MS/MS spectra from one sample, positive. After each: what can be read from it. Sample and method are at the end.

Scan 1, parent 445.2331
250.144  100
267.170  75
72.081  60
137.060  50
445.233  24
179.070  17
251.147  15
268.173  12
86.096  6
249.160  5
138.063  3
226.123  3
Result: Tentatively JBIR-94, COc1cc(CCC(=O)NCCCCNC(=O)CCc2ccc(O)c(OC)c2)ccc1O (C24H32N2O6, [M+H]+). Class: Phenols. RT 170 s.
Fragment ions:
72.081 C4H10N+
86.096 C5H12N+
137.060 C8H9O2+
179.070 C10H11O3+
249.160 C14H21N2O2+
250.144 C14H20NO3+
267.170 C14H23N2O3+
445.233 C24H33N2O6+ (precursor)
Ranked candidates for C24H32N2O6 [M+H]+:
JBIR-94, COc1cc(CCC(=O)NCCCCNC(=O)CCc2ccc(O)c(OC)c2)ccc1O: 70%
something else: 30%

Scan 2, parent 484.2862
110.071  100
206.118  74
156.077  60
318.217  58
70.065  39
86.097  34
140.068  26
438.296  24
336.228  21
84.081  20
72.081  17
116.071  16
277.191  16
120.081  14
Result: Low-mass fragments fit 120.081 C8H10N+, 116.071 C5H10NO2+, 86.097 C5H12N+, 84.081 C5H10N+, 72.081 C4H10N+, 70.065 C4H8N+. Candidate ion formulas, none certain: C20H42N3O10+ (88% of fragment height). RT 171 s.

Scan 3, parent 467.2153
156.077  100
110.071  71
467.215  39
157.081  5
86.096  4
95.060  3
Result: Ion formula C24H32N2NaO6+; adduct and structure open. Another ion of the same compound would help confirm this. RT 171 s.

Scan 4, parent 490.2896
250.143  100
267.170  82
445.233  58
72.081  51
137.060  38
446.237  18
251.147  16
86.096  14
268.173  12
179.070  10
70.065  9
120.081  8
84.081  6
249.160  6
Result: Best ion formula, uncertain: C26H40N3O6+. RT 171 s.
Fragment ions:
70.065 C4H8N+
72.081 C4H10N+
84.081 C5H10N+
86.096 C5H12N+
120.081 C8H10N+
137.060 C8H9O2+
179.070 C10H11O3+
249.160 C14H21N2O2+
250.143 C14H20NO3+
267.170 C14H23N2O3+
445.233 C24H33N2O6+ loss of C2H7N

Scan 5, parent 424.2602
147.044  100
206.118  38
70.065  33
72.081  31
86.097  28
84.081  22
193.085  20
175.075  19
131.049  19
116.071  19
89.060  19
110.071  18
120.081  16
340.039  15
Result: Best ion formula, uncertain: C25H34N3O3+. This scan alone may not settle the call. RT 172 s.
Fragment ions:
70.065 C4H8N+
72.081 C4H10N+
84.081 C5H10N+
86.097 C5H12N+
110.071 C5H8N3+
116.071 C5H10NO2+
120.081 C8H10N+
131.049 C9H7O+
147.044 C9H7O2+
175.075 C11H11O2+
193.085 C11H13O3+
206.118 C12H16NO2+

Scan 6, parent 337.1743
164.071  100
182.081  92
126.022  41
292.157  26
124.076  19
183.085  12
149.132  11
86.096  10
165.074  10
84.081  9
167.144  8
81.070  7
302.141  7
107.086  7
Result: Low-mass fragments fit 167.144 C11H19O+, 149.132 C11H17+, 107.086 C8H11+, 86.096 C5H12N+, 84.081 C5H10N+, 81.070 C6H9+. Candidate ion formulas, none certain: C17H25N2O5+ (75% of fragment height). RT 170 s.

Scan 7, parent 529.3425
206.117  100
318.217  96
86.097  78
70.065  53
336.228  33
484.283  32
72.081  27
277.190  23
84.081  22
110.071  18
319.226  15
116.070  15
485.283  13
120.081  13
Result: Low-mass fragments fit 120.081 C8H10N+, 116.070 C5H10NO2+, 86.097 C5H12N+, 84.081 C5H10N+, 72.081 C4H10N+, 70.065 C4H8N+. RT 170 s.

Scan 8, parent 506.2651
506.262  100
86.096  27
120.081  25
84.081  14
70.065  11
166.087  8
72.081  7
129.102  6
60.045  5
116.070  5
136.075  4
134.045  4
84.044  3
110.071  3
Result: Low-mass fragments fit 120.081 C8H10N+, 116.070 C5H10NO2+, 86.096 C5H12N+, 84.081 C5H10N+, 84.044 C4H6NO+, 72.081 C4H10N+, 70.065 C4H8N+, 60.045 C2H6NO+. Candidate ion formulas, none certain: C29H36N3O5+ (100% of fragment height). RT 170 s.

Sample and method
Species: Mus musculus
Mass spectrometer: Q Exactive
Study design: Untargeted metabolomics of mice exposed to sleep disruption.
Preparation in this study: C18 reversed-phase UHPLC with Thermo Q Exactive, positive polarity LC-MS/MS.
Treatment: sleep disruption (group not specified)
Strain: C57BL/6N
Method: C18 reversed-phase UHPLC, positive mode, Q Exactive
Dataset: ONR MouseStudy
Tags: Sleep disruption
